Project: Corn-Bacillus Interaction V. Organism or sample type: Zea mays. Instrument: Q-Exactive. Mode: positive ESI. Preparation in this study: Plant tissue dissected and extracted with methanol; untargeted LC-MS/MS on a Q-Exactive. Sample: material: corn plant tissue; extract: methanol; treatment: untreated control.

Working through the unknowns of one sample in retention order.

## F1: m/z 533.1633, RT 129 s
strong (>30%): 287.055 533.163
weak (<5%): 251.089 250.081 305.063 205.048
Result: C24H30NaO12+; most likely C24H30O12 as [M+Na]+. No structure assigned. A better scan would help confirm this.
Annotated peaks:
287.055 = C15H11O6+
533.163 = C24H30NaO12+ precursor

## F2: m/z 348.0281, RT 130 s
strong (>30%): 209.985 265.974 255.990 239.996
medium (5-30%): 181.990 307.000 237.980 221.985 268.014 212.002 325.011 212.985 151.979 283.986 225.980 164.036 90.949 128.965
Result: No formula scored well. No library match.

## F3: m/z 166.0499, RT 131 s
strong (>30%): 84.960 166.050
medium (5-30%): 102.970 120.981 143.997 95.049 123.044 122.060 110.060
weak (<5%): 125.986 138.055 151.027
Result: The ion is C8H8NO3+. Possibly formed in the source. Some main peaks are unassigned, so the spectrum may be mixed.

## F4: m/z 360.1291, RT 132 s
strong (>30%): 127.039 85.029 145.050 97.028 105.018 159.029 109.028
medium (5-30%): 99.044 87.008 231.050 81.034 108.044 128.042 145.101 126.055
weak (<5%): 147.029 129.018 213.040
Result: [M+NH4]+ of C15H18O9; probably O=C(O)CC(=O)OCC1OC(Oc2ccccc2)C(O)C(O)C1O or a near isomer.
Annotated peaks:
81.034 = C5H5O+
85.029 = C4H5O2+
87.008 = C3H3O3+
97.028 = C5H5O2+
99.044 = C5H7O2+
105.018 = C3H5O4+
109.028 = C6H5O2+
127.039 = C6H7O3+
129.018 = C5H5O4+
145.050 = C6H9O4+
145.101 = C11H13+
147.029 = C5H7O5+
159.029 = C6H7O5+
213.040 = C9H9O6+ (C6H13NO3 lost)
231.050 = C9H11O7+ (C6H11NO2 lost)
Candidates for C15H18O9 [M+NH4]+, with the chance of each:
O=C(O)CC(=O)OCC1OC(Oc2ccccc2)C(O)C(O)C1O (0.72)
none of these (0.28)

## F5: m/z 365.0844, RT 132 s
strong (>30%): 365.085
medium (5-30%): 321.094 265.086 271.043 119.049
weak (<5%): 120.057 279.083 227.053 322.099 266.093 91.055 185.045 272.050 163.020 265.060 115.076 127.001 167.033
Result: [M+Na]+ of C15H18O9; a weak lead is O=C(O)CC(=O)OCC1OC(Oc2ccccc2)C(O)C(O)C1O or something close to it.
Annotated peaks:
91.055 = C7H7+
115.076 = C6H11O2+
119.049 = C8H7O+
120.057 = C8H8O+•
185.045 = C8H9O5+ (C7H9NaO4 lost)
227.053 = C8H12NaO6+ (C7H6O3 lost)
271.043 = C9H12NaO8+ (C6H6O lost)
279.083 = C12H16NaO6+ (C3H2O3 lost)
321.094 = C14H18NaO7+ (CO2 lost)
365.085 = C15H18NaO9+ precursor
Candidates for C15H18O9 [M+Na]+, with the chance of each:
O=C(O)CC(=O)OCC1OC(Oc2ccccc2)C(O)C(O)C1O (0.68)
none of these (0.32)

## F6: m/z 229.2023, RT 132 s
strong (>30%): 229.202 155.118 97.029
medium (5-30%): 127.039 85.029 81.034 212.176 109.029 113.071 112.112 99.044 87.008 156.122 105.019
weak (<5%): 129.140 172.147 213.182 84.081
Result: C11H25N4O+; most likely C11H24N4O as [M+H]+. No structure assigned. A better scan would help confirm this.
Annotated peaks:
81.034 = C5H5O+ (C6H20N4 lost)
112.112 = C7H14N+ (C4H11N3O lost)
113.071 = C5H9N2O+ (C6H16N2 lost)
155.118 = C8H15N2O+ (C3H10N2 lost)
212.176 = C11H22N3O+ (NH3 lost)
229.202 = C11H25N4O+ precursor
Candidates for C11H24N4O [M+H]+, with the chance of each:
N-(3-aminopropyl)-N'-(3-isocyanatopropyl)butane-1,4-diamine, NCCCNCCCCNCCCN=C=O (0.12)
NCCCNCCCCN1CCCNC1=O (in silico) (0.10)
none of these (0.78)

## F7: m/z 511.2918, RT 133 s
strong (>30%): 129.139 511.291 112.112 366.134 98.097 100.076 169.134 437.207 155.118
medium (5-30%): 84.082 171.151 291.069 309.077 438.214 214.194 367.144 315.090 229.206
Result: Ion formula probably C28H39N4O5+. This ion alone may not settle the call.
Annotated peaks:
84.082 = C5H10N+
98.097 = C6H12N+
100.076 = C5H10NO+
112.112 = C7H14N+
129.139 = C7H17N2+
155.118 = C8H15N2O+
169.134 = C9H17N2O+
309.077 = C18H13O5+
366.134 = C21H20NO5+ (C7H19N3 lost)
437.207 = C25H29N2O5+ (C3H10N2 lost)
511.291 = C28H39N4O5+ precursor

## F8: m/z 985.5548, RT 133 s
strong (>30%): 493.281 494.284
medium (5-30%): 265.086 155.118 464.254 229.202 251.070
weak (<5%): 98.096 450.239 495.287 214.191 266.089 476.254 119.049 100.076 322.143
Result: Ion formula probably C56H73N8O8+.
Annotated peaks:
98.096 = C6H12N+
155.118 = C8H15N2O+
229.202 = C11H25N4O+
251.070 = C16H11O3+

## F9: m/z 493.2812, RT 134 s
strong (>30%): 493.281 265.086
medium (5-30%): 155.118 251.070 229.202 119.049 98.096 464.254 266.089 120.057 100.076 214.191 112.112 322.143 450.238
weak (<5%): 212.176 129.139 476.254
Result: [M+H]+ of C28H36N4O4; a weak lead is O=C1C2c3cc(ccc3OC2c2ccc(O)cc2)C2CC(O)=NCCCN1CCCCNCCCN2 or something close to it.
Annotated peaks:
98.096 = C6H12N+
100.076 = C5H10NO+
112.112 = C7H14N+
119.049 = C8H7O+
120.057 = C8H8O+•
129.139 = C7H17N2+
155.118 = C8H15N2O+
212.176 = C11H22N3O+
214.191 = C11H24N3O+
229.202 = C11H25N4O+
251.070 = C16H11O3+
265.086 = C17H13O3+
322.143 = C20H20NO3+ (C8H17N3O lost)
450.238 = C26H32N3O4+ (C2H5N lost)
464.254 = C27H34N3O4+ (CH3N lost)
476.254 = C28H34N3O4+ (NH3 lost)
493.281 = C28H37N4O4+ precursor
Candidates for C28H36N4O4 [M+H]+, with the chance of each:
O=C1C2c3cc(ccc3OC2c2ccc(O)cc2)C2CC(O)=NCCCN1CCCCNCCCN2 (0.35)
O=C1CC2NCCCNCCCCN(CCCN1)C(=O)C=Cc1ccc(O)c(c1)Oc1ccc2cc1 (0.12)
O=C1CC2NCCCNCCCCN(CCCN1)C(=O)C1c3c(cccc32)OC1c1ccc(O)cc1 (0.11)
O=C1CC2NCCCCNCCCN(CCCN1)C(=O)C1c3cc2ccc3OC1c1ccc(O)cc1 (0.06)
none of these (0.36)

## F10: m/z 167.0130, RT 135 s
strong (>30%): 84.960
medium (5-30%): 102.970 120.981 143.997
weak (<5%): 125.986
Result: Likely calcium adduct ion: CaC5H7N2O2+.

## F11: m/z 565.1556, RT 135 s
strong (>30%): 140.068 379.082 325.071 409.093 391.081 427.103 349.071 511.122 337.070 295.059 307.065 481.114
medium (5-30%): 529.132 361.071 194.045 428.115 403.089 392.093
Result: The ion is C26H29O14+.

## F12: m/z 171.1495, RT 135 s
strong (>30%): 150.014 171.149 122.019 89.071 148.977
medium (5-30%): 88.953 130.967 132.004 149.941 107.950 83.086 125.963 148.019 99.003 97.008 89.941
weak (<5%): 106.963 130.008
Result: Ion formula probably C9H19N2O+. This ion alone may not settle the call. Some main peaks are unassigned, so the spectrum may be mixed.

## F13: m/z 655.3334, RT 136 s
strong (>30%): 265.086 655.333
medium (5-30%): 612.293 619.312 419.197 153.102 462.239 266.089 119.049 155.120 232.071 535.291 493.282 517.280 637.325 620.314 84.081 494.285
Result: Ion formula probably C34H47N4O9+.
Annotated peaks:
84.081 = C5H10N+
119.049 = C8H7O+
153.102 = C8H13N2O+
232.071 = C11H10N3O3+
265.086 = C17H13O3+
419.197 = C25H27N2O4+
462.239 = C27H32N3O4+ (C7H15NO5 lost)
493.282 = C28H37N4O4+ (C6H10O5 lost)
494.285 = C25H40N3O7+ (C9H7NO2 lost)
612.293 = C32H42N3O9+ (C2H5N lost)
619.312 = C34H43N4O7+ (2 H2O lost)
637.325 = C34H45N4O8+ (H2O lost)
655.333 = C34H47N4O9+ precursor

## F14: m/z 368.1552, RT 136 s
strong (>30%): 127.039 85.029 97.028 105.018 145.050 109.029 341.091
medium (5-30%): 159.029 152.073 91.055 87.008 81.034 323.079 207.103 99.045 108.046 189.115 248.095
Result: C14H26NO10+; most likely C14H22O10 as [M+NH4]+. No structure assigned.
Annotated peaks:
81.034 = C5H5O+
85.029 = C4H5O2+
87.008 = C3H3O3+
91.055 = C7H7+
97.028 = C5H5O2+
99.045 = C5H7O2+
105.018 = C3H5O4+
109.029 = C6H5O2+
127.039 = C6H7O3+
145.050 = C6H9O4+
159.029 = C6H7O5+
189.115 = C12H15NO+•
207.103 = C12H15O3+ (C2H11NO7 lost)

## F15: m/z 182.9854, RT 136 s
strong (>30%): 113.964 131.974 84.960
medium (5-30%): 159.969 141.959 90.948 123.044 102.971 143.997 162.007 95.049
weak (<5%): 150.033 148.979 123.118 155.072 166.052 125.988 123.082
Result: Likely inorganic or metal-containing ion.

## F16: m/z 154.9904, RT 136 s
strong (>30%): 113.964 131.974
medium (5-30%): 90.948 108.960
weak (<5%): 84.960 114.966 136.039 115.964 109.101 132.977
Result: Likely inorganic or metal-containing ion.

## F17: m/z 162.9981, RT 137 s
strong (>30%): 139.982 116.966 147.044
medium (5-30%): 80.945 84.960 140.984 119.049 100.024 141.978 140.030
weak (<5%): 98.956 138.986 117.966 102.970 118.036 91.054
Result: Likely inorganic or metal-containing ion.

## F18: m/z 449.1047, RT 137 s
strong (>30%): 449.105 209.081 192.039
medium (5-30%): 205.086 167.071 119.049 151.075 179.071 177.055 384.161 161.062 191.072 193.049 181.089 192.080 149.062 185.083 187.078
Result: No formula scored well. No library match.

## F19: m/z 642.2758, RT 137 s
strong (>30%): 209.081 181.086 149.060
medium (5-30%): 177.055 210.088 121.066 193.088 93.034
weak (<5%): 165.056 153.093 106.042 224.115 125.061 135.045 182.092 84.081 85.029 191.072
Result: C30H44NO14+; most likely C30H40O14 as [M+NH4]+. No structure assigned.
Annotated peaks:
93.034 = C6H5O+
149.060 = C9H9O2+
177.055 = C10H9O3+
181.086 = C10H13O3+
209.081 = C11H13O4+
210.088 = C11H14O4+•

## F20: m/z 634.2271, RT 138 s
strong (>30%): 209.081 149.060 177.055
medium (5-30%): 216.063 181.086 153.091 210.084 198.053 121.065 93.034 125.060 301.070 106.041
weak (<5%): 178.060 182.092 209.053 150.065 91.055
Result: By mass alone: 121.065 C8H9O+, 93.034 C6H5O+. No formula scored well. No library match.

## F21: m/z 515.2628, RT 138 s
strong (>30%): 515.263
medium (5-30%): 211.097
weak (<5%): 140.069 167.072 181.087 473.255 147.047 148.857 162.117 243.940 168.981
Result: [M+Na]+ of C28H36N4O4; a weak lead is O=C1C2c3cc(ccc3OC2c2ccc(O)cc2)C2CC(O)=NCCCN1CCCCNCCCN2 or something close to it. This ion alone may not settle the call.
Annotated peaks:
167.072 = C12H9N+•
181.087 = C10H13O3+
473.255 = C28H33N4O3+ (H3NaO lost)
515.263 = C28H36N4NaO4+ precursor

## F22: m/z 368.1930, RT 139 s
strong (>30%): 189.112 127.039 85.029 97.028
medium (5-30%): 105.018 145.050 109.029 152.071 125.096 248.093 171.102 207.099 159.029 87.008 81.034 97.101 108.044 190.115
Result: C15H30NO9+; most likely C15H26O9 as [M+NH4]+. No structure assigned.
Annotated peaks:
81.034 = C5H5O+
85.029 = C4H5O2+
87.008 = C3H3O3+
97.028 = C5H5O2+
97.101 = C7H13+
105.018 = C3H5O4+
109.029 = C6H5O2+
125.096 = C8H13O+
127.039 = C6H7O3+
145.050 = C6H9O4+
152.071 = C8H10NO2+
159.029 = C6H7O5+
171.102 = C9H15O3+ (C6H15NO6 lost)
189.112 = C9H17O4+ (C6H13NO5 lost)

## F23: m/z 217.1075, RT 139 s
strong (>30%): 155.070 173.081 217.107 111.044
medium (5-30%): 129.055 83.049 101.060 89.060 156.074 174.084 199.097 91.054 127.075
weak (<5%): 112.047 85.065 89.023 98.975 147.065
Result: [M+H]+ of C10H16O5; best candidate, uncertain: Lactone G (AA-DEG), O=C1CCCCC(=O)OCCOCCO1.
Annotated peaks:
83.049 = C5H7O+ (C5H10O4 lost)
89.060 = C4H9O2+ (C6H8O3 lost)
91.054 = C7H7+ (C3H10O5 lost)
101.060 = C5H9O2+ (C5H8O3 lost)
111.044 = C6H7O2+ (C4H10O3 lost)
127.075 = C7H11O2+ (C3H6O3 lost)
129.055 = C6H9O3+ (C4H8O2 lost)
155.070 = C8H11O3+ (C2H6O2 lost)
173.081 = C8H13O4+ (C2H4O lost)
199.097 = C10H15O4+ (H2O lost)
217.107 = C10H17O5+ precursor
Candidates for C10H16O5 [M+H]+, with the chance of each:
Lactone G (AA-DEG), O=C1CCCCC(=O)OCCOCCO1 (0.63)
none of these (0.37)

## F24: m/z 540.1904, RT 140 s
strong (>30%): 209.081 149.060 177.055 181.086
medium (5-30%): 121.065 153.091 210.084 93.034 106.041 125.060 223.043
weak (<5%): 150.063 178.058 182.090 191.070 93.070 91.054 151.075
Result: By mass alone: 125.060 C7H9O2+, 93.034 C6H5O+. No formula scored well. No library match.

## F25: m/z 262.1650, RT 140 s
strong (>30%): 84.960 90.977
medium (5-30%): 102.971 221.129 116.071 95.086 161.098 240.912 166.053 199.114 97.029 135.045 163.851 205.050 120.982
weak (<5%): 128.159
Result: By mass alone: 116.071 C5H10NO2+, 95.086 C7H11+. No formula scored well. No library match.
